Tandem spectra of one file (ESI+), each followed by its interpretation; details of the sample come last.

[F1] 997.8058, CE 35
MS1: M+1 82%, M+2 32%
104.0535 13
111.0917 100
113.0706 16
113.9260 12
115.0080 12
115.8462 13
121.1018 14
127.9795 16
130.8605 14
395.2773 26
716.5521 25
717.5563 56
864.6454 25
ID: Fragments with one fitting formula: 113.0706 C5H9N2O+, 111.0917 C6H11N2+. RT = 10.1 min

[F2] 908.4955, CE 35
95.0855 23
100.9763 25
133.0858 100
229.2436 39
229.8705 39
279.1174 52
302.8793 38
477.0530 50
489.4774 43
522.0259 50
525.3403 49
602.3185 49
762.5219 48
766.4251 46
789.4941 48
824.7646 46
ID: Fragments with one fitting formula: 95.0855 C7H11+. RT = 12.5 min

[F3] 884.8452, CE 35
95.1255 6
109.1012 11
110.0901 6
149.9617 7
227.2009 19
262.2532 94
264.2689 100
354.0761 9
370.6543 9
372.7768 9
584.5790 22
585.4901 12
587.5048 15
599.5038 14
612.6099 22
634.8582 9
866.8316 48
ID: Losses from the precursor: H2O to 866.8316. Fragments with one fitting formula: 109.1012 C8H13+. RT = 12.3 min

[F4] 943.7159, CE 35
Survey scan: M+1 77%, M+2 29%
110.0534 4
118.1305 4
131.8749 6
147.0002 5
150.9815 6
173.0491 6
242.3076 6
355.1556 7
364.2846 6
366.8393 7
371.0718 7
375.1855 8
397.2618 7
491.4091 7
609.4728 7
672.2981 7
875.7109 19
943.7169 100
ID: Ion formula C59H100KO6+; adduct and structure open. Another ion of the same compound would help confirm this. RT = 11.9 min

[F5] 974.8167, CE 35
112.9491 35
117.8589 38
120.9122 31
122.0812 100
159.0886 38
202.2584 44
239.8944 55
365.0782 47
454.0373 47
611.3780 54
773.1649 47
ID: Ion formula probably C63H108NO6+. Some main peaks are unassigned, so the spectrum may be mixed. RT = 12.1 min

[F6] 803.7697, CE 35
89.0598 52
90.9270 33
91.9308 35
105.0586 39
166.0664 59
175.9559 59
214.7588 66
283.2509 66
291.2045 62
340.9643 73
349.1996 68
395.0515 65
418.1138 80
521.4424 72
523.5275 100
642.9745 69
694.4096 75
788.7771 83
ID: Ion formula probably C52H100NO4+. What was isolated is the M+1 isotope of that ion. RT = 11.4 min

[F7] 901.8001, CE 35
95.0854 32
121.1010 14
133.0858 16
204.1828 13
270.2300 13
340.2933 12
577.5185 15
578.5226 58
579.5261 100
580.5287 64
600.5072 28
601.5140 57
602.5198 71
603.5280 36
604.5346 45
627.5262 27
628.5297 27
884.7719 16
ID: Losses from the precursor: NH3 to 884.7719. Fragments with one fitting formula: 121.1010 C9H13+, 95.0854 C7H11+. RT = 12.3 min

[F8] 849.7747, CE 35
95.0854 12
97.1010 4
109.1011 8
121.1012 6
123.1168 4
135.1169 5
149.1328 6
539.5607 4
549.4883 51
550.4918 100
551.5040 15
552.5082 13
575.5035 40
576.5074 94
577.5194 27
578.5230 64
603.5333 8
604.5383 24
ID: Ion formula probably C53H102NO6+. What was isolated is the M+1 isotope of that ion. RT = 13.0 min

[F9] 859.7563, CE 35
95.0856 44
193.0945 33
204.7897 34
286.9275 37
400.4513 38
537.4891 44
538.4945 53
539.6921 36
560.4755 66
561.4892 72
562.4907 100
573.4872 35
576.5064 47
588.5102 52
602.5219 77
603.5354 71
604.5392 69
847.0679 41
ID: Ion formula probably C54H100NO6+. What was isolated is the M+1 isotope of that ion. RT = 12.0 min

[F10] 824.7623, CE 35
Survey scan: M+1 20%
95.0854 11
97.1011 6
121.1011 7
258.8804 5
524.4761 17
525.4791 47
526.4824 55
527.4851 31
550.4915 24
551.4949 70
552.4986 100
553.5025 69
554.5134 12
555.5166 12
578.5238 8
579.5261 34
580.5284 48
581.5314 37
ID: Ion formula probably C51H100NO6+. What was isolated is the M+2 isotope of that ion. RT = 12.4 min

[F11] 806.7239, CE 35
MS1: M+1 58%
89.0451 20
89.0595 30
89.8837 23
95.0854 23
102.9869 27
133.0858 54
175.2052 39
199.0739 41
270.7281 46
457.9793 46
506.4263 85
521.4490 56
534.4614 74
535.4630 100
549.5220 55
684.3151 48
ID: Ion formula probably C50H96NO6+. RT = 11.2 min

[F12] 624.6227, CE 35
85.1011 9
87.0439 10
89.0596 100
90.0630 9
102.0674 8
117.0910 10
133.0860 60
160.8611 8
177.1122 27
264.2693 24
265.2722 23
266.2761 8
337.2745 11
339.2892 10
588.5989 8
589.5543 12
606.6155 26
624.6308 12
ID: Fragments with one fitting formula: 117.0910 C6H13O2+, 89.0596 C4H9O2+, 87.0439 C4H7O2+, 85.1011 C6H13+. RT = 10.1 min

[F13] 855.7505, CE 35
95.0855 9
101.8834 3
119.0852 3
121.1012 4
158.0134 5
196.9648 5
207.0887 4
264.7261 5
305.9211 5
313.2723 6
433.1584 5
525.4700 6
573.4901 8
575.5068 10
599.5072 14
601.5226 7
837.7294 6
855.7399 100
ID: Fragments with one fitting formula: 121.1012 C9H13+, 119.0852 C9H11+, 95.0855 C7H11+. RT = 12.0 min

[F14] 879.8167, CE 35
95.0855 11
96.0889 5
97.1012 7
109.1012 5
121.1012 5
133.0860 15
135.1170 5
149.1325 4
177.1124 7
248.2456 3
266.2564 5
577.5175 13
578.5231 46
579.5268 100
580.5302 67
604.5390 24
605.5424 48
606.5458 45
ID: Ion formula probably C54H107N2O6+. Another ion of the same compound would help confirm this. The spectrum may be mixed. RT = 13.1 min

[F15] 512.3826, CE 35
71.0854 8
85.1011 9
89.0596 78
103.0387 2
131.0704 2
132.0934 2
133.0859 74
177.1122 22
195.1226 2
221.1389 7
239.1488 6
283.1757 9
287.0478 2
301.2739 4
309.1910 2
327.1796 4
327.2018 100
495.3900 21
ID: Fragments with one fitting formula: 89.0596 C4H9O2+, 85.1011 C6H13+, 71.0854 C5H11+. RT = 11.0 min

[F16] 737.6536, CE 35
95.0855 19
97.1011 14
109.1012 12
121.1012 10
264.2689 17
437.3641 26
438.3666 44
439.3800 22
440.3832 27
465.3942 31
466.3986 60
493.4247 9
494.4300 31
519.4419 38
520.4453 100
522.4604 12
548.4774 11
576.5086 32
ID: Fragments with one fitting formula: 121.1012 C9H13+, 109.1012 C8H13+, 97.1011 C7H13+, 95.0855 C7H11+. RT = 10.5 min

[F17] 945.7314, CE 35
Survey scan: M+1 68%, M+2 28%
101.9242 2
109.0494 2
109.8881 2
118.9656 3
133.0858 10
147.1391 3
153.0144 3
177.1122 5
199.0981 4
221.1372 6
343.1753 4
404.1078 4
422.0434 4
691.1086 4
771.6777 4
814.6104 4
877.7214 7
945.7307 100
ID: Ion formula C59H102KO6+; adduct and structure open. Another ion of the same compound would help confirm this. RT = 12.3 min

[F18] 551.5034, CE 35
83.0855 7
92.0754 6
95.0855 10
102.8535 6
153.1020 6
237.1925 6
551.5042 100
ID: Ion formula probably C35H67O4+. RT = 12.9 min

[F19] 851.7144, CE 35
95.0853 11 C7H11+
97.1008 4 C7H13+
109.1009 6 C8H13+
123.1166 3
265.2539 3
549.4903 3
550.4908 6
551.5031 37
552.5067 59
563.5035 4 C36H67O4+
564.5073 6
577.5188 40
578.4682 2
578.5226 100
580.5321 2
591.5362 3
592.5375 4
606.5548 4
ID: Ion formula probably C53H96NaO6+. RT = 12.8 min

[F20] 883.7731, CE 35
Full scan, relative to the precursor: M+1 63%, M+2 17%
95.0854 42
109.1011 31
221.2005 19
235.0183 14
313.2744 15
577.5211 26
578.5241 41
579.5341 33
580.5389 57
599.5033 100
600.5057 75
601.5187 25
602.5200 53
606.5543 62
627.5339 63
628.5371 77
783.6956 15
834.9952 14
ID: Ion formula probably C55H104NaO6+. RT = 13.4 min

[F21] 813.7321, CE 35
87.0439 5 C4H7O2+
89.0596 19
97.1011 2 C7H13+
117.0911 3 C6H13O2+
133.0858 16
177.1122 8
184.0734 3 C9H12O4+•
221.1385 4
222.1947 2
253.1126 2
265.9172 1
349.0113 1
437.0198 2
512.3596 2
645.8907 2
669.6423 2
790.9521 2
813.7322 100 C51H98NaO5+ (precursor)
ID: Ion formula probably C51H98NaO5+. The spectrum may be mixed. RT = 13.2 min

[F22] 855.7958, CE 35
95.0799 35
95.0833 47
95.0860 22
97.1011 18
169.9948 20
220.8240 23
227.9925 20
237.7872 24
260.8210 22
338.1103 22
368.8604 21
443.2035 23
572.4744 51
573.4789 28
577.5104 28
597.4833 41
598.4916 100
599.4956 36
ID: Fragments with one fitting formula: 97.1011 C7H13+, 95.0860 C7H11+. RT = 12.4 min

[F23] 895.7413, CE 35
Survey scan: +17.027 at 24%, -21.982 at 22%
93.0696 2 C7H9+
95.0853 4 C7H11+
109.1009 2 C8H13+
121.1010 2 C9H13+
135.1166 2 C10H15+
261.2210 2 C18H29O+
319.2245 5 C18H32NaO3+
577.5190 3 C37H69O4+
578.5240 4
597.4886 13 C39H65O4+
598.4921 25 C37H67NaO4+•
599.5037 8 C39H67O4+
600.5073 12
604.5385 3
613.4807 4
639.4963 7 C39H68NaO5+
878.7324 3 C55H99NaO6+•
895.7367 100 C55H100NaO7+ (precursor)
ID: Ion formula probably C55H100NaO7+. RT = 11.2 min

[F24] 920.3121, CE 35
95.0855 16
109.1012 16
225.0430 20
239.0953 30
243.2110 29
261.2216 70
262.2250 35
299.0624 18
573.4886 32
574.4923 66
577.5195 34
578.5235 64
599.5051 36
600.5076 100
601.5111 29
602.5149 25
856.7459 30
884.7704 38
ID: Fragments with one fitting formula: 109.1012 C8H13+, 95.0855 C7H11+. The spectrum may be mixed. RT = 10.5 min

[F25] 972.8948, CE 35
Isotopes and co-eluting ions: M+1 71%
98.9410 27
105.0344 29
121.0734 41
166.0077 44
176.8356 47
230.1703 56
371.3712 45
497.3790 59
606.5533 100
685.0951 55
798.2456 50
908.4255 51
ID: Ion formula probably C62H118NO6+. This scan alone may not settle the call. RT = 13.3 min

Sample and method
Species: Homo sapiens
Instrument: Obitrap ID-X Tribrid
Method: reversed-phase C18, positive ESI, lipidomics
Clinical group: deceased body donor
Decomposition stage: Fresh
Time: 2-10 days (fresh, pre-placement)
Material: tibial bone
Study: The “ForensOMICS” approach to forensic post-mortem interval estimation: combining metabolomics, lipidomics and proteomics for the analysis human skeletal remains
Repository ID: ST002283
